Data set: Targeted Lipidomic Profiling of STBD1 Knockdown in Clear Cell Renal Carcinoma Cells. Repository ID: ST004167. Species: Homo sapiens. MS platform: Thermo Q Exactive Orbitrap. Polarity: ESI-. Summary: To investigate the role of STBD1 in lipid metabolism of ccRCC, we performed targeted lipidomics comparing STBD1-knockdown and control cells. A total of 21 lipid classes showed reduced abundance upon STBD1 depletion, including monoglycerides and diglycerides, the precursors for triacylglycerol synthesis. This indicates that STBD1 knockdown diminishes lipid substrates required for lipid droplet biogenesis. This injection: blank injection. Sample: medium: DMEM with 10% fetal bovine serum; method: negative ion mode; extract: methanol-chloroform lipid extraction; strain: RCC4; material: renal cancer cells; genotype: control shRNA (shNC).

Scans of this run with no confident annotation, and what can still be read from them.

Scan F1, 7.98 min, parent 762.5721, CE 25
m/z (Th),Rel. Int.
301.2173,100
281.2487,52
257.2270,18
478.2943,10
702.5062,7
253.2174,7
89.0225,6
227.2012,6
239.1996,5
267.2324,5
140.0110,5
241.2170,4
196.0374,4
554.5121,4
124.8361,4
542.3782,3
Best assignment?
Likely formula C40H79NO9 ([M+HCOO]-, ion C41H80NO11-). Confidence 0.80. The spectrum may be mixed.

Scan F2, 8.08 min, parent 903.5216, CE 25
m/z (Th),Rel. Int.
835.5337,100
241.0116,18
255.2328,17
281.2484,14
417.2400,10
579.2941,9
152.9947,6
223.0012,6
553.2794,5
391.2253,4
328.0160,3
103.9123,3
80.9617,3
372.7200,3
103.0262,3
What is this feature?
Probably PI 34:1, C43H81O13P, as [M-H+HCOONa]-. Another ion of the same compound would help confirm this. Confidence 0.90.

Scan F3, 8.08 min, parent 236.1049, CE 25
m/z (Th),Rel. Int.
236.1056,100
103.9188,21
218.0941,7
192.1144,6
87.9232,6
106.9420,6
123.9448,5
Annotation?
Reads as inorganic or metal-containing ion. This scan alone may not settle the call. Confidence 0.78. The spectrum may be mixed.

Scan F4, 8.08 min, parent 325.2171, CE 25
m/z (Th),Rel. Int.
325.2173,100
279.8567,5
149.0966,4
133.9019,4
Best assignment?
Composition C22H29O2-; not identified further. This scan alone may not settle the call.

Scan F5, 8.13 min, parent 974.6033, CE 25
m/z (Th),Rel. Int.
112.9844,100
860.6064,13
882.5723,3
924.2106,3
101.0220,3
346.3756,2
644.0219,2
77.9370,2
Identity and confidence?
Ion formula probably C48H87F3NO15-. Another ion of the same compound would help confirm this.

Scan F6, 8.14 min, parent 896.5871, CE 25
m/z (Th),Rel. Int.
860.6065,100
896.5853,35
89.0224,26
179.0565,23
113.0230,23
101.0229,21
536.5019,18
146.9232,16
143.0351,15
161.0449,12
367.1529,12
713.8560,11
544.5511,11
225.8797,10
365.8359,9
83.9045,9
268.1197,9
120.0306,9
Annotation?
Composition C46H87ClNO13-; not identified further.

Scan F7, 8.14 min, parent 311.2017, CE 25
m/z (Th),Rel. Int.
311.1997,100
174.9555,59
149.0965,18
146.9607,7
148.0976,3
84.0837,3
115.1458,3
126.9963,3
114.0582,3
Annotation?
Ion formula probably C21H27O2-.

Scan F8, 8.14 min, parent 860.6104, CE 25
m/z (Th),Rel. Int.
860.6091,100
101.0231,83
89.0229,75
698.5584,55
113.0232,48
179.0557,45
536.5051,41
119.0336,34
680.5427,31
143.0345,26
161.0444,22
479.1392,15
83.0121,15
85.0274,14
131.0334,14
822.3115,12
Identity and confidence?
Ion formula probably C46H86NO13-.

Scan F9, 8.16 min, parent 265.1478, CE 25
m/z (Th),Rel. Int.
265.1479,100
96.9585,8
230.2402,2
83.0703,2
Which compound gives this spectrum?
Ion formula probably C12H25O4S-.

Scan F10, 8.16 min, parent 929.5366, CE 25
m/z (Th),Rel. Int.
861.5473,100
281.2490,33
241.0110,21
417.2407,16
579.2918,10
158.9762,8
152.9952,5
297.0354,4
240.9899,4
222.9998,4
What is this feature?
Probably PI 36:2, C45H83O13P, as [M-H+HCOONa]-. Another ion of the same compound would help confirm this. Confidence 0.89.

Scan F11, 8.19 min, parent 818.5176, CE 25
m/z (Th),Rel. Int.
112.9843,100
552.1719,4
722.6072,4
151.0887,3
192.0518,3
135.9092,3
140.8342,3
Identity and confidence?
Ion formula probably C40H78NNaO12P-. Another ion of the same compound would help confirm this.

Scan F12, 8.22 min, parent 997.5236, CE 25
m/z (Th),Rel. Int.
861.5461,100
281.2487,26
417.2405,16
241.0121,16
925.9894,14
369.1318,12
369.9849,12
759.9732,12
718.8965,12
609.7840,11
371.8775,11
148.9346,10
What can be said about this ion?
Ion formula probably C49H83NaO17P-. Another ion of the same compound would help confirm this.

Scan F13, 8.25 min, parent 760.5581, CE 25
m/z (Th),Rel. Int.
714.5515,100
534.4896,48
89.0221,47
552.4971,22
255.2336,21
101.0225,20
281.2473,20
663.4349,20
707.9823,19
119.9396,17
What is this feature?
Ion formula probably C41H78NO11-. Confidence 0.73.

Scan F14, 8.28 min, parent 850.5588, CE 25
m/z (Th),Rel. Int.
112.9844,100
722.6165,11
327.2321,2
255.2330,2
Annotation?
Composition C47H81NO10P-; not identified further. This scan alone may not settle the call. Some main peaks are unassigned, so the spectrum may be mixed. The spectrum may be mixed.

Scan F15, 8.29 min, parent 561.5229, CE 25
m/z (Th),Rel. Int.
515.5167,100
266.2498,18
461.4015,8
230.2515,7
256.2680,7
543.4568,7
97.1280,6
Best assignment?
Ranked ion formulas (unconfirmed): C32H69N2O5- (score 0.16, explains 36%). Losses from the precursor: CH2O2 to 515.5167.

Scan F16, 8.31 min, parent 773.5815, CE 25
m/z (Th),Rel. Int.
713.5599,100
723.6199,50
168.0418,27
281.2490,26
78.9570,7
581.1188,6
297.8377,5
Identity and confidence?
Likely formula C41H81N2O6P ([M+HCOO]-, ion C42H82N2O8P-). Class: Sphingolipids. This scan alone may not settle the call. Confidence 0.90. The spectrum may be mixed.

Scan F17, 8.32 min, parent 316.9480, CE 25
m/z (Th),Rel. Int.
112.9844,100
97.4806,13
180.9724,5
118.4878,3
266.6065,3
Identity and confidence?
Reads as salt cluster ion (C5HO6F6Na2-). Confidence 0.95.

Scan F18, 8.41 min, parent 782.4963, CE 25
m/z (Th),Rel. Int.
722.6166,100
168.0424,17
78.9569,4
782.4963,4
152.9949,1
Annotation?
Ion formula probably C40H74NNaO10P-. Another ion of the same compound would help confirm this. Some main peaks are unassigned, so the spectrum may be mixed. The spectrum may be mixed.

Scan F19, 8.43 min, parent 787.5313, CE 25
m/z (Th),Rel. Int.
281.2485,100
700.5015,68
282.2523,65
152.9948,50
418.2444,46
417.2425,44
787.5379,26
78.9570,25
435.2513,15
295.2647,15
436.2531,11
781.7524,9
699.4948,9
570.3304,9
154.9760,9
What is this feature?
Probably PS 36:2, C42H78NO10P, as [M-H]-. The selected precursor is its M+1 isotope peak. Confidence 0.90.

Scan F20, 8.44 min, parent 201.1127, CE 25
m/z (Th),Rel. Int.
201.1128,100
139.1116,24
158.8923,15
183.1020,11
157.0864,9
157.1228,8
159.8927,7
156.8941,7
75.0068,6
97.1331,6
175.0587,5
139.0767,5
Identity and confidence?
Ion formula probably C10H17O4-. This scan alone may not settle the call.

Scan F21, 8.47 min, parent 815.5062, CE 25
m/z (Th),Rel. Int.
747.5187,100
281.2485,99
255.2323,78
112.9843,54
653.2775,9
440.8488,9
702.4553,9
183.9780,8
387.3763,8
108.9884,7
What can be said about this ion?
Ion formula probably C41H77NaO12P-.

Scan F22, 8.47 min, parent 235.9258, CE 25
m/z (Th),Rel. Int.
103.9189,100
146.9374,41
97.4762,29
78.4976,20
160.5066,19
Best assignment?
Reads as inorganic or metal-containing ion. This scan alone may not settle the call. Confidence 0.78.
